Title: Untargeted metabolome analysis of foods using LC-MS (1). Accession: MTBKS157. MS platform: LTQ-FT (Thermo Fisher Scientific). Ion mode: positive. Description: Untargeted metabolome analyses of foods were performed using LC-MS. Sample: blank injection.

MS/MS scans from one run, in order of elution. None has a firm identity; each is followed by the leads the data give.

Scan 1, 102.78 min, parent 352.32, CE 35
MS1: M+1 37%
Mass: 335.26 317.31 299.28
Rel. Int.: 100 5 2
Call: Tentative composition C22H42NO2+. A better scan would help confirm this.

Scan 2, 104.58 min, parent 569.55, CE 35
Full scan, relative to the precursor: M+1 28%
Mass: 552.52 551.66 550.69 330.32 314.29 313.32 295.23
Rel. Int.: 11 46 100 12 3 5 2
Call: Likely inorganic or metal-containing ion. Confidence 0.65.

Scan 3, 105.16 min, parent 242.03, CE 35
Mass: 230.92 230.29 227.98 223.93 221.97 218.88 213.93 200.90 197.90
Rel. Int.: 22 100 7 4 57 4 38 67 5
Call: Likely inorganic or metal-containing ion. Confidence 0.65.

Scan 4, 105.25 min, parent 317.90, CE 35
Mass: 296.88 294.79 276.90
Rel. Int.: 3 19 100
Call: Likely inorganic or metal-containing ion. Confidence 0.65.

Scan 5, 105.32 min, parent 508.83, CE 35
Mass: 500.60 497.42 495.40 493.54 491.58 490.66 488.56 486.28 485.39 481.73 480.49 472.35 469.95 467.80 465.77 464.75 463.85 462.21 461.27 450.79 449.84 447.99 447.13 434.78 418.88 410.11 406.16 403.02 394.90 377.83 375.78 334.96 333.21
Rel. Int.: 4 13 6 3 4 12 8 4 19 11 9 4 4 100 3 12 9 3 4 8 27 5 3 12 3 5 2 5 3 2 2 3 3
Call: Likely inorganic or metal-containing ion. Confidence 0.65.

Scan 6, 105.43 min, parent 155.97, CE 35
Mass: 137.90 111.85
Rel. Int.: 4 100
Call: Likely inorganic or metal-containing ion. Confidence 0.65.

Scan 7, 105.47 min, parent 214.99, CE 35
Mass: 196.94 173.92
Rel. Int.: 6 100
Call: Likely inorganic or metal-containing ion. Confidence 0.65. The spectrum may be mixed.

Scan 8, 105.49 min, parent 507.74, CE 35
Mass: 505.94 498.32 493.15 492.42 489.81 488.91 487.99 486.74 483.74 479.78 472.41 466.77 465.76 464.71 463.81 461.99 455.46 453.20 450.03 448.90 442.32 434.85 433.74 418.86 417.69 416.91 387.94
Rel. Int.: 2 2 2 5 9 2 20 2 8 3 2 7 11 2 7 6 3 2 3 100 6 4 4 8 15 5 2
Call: Likely inorganic or metal-containing ion. Confidence 0.65.

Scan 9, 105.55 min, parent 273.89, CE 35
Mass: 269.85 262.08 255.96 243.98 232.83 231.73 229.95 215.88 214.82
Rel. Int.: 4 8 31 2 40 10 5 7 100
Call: Likely inorganic or metal-containing ion. Confidence 0.65.

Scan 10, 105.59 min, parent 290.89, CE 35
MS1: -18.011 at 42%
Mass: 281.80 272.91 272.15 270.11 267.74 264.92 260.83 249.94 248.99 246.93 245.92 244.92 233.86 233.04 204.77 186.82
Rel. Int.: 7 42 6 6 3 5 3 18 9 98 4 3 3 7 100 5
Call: Likely inorganic or metal-containing ion. Confidence 0.65.

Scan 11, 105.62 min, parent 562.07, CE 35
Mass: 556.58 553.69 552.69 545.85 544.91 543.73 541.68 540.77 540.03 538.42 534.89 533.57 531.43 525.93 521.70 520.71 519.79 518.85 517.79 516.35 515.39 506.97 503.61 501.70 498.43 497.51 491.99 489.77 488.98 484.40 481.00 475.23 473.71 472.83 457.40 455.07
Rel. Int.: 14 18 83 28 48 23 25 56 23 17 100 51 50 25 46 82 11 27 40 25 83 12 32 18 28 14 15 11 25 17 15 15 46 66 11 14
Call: Likely inorganic or metal-containing ion. Confidence 0.65.

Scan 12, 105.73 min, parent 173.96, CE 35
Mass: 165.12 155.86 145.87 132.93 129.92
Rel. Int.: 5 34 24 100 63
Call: Likely inorganic or metal-containing ion. Confidence 0.65.

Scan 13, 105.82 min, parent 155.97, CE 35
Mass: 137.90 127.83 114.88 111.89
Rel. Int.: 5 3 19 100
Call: Likely inorganic or metal-containing ion. Confidence 0.80. The spectrum may be mixed.

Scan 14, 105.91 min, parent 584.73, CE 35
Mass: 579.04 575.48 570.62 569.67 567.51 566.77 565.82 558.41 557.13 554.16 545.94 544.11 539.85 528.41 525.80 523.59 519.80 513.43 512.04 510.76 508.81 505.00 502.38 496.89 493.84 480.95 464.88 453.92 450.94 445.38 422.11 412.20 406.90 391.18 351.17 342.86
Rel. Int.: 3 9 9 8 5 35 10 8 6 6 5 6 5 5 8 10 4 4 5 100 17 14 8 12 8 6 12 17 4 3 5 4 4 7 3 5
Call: Likely inorganic or metal-containing ion. Confidence 0.65.

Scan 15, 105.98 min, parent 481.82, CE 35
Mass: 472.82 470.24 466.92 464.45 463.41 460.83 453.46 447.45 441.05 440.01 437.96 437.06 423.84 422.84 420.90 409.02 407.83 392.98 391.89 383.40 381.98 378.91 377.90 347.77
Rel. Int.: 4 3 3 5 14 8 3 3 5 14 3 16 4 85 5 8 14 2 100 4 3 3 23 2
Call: Likely inorganic or metal-containing ion. Confidence 0.65. The spectrum may be mixed.

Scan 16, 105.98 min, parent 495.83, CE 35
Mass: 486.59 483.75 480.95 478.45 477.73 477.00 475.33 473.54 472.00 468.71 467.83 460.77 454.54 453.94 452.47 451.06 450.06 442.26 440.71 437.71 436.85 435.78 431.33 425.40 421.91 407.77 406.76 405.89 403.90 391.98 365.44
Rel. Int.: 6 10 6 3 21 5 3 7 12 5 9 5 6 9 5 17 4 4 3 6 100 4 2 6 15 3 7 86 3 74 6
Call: Likely inorganic or metal-containing ion. Confidence 0.65.
